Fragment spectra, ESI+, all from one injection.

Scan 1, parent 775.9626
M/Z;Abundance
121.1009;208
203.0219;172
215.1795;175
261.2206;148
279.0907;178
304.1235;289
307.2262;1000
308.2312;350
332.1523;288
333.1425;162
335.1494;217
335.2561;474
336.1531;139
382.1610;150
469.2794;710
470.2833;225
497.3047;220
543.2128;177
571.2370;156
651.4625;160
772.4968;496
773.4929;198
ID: By mass alone: 121.1009 C9H13+. No confident formula. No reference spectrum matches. RT = 808 s

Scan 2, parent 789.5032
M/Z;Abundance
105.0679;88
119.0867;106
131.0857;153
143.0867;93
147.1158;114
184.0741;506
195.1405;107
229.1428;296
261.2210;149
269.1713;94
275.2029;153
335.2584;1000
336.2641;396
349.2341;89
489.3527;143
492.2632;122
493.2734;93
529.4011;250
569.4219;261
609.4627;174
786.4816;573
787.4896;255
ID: By mass alone: 147.1158 C11H15+, 131.0857 C10H11+. No confident formula. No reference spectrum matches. RT = 670 s

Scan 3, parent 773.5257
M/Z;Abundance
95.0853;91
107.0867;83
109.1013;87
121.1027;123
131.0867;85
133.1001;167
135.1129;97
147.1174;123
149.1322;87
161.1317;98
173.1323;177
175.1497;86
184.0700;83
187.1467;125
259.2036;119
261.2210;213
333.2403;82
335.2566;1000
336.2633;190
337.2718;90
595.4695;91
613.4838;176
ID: By mass alone: 173.1323 C13H17+, 161.1317 C12H17+, 149.1322 C11H17+, 133.1001 C10H13+, 109.1013 C8H13+, 95.0853 C7H11+. No confident formula. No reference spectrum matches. RT = 776 s

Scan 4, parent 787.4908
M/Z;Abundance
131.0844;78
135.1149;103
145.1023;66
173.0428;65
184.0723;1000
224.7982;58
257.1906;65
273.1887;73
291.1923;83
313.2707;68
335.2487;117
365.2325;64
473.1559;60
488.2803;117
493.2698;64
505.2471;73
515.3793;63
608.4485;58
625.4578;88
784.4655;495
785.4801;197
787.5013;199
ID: By mass alone: 131.0844 C10H11+. No confident formula. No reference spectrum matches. RT = 698 s

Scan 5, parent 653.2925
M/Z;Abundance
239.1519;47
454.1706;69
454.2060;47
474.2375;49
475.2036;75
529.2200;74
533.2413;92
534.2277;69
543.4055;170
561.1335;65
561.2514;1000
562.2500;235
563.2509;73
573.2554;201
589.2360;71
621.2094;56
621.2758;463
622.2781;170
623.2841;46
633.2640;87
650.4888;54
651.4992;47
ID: Ion formula probably C37H41N4O7+. Likely class: Tetrapyrroles and derivatives. RT = 741 s.
Assigned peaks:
  573.2554 = C33H37N2O7+ (C4H4N2 lost)
  561.2514 = C34H33N4O4+ (C3H8O3 lost)
  534.2277 = C34H32NO5+ (C3H9N3O2 lost)
  529.2200 = C32H33O7+ (C5H8N4 lost)
  474.2375 = C28H32N3O4+ (C9H9NO3 lost)

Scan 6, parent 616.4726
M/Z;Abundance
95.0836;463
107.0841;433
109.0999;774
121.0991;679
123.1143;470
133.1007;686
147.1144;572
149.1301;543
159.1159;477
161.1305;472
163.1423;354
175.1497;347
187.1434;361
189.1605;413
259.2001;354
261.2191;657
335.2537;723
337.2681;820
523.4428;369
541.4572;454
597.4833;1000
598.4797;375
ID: By mass alone: 159.1159 C12H15+, 133.1007 C10H13+. No confident formula. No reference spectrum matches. RT = 896 s

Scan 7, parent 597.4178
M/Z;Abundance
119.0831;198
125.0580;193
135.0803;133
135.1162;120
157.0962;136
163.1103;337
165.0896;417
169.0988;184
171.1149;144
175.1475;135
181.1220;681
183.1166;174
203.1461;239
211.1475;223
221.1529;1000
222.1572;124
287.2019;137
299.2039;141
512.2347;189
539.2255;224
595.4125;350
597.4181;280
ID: By mass alone: 135.1162 C10H15+, 135.0803 C9H11O+. No confident formula. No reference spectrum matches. RT = 769 s

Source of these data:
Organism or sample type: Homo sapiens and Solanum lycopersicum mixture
Mass spectrometer: maXis
Preparation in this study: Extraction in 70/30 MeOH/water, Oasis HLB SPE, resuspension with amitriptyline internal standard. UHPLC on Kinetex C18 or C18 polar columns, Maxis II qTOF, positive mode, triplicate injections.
Run details: serum percent: 25; extract: 70/30 methanol/water, SPE Oasis HLB; material: mixture of human serum (NIST SRM 1950), human fecal extracts and tomato seedling extract
Dataset: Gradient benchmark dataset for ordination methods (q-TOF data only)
Keywords: Non targeted LC-MS/MS, metabolomics, Benchmarking dataset, Gradient benchmarking dataset, Pyramid benchmarking dataset
